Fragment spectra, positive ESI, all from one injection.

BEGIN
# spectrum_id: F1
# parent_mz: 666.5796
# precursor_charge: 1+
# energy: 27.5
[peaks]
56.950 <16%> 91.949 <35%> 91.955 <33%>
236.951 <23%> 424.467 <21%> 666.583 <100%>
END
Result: Likely inorganic or metal-containing ion. Eluted at 830 s.

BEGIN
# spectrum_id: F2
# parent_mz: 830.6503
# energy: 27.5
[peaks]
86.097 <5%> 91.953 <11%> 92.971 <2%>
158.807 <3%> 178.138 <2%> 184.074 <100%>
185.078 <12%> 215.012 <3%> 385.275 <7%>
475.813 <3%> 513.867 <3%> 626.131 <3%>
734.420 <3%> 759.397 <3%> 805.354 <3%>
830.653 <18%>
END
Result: Ion formula probably C47H91NO8P+. Eluted at 836 s.

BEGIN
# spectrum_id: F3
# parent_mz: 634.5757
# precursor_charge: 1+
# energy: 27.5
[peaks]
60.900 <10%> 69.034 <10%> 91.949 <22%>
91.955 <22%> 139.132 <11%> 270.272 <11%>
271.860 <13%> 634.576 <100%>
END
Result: Likely inorganic or metal-containing ion. Eluted at 837 s.

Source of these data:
Organism: Mus musculus
Mass spectrometer: Thermo Q Exactive Orbitrap
Study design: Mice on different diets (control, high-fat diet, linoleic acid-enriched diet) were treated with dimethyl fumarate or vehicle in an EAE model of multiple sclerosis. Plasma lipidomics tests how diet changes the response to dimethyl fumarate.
Medium: linoleic acid-enriched diet
Material: blood plasma
Treatment: vehicle
Sample: sample source: Plasma; diet: LA
Data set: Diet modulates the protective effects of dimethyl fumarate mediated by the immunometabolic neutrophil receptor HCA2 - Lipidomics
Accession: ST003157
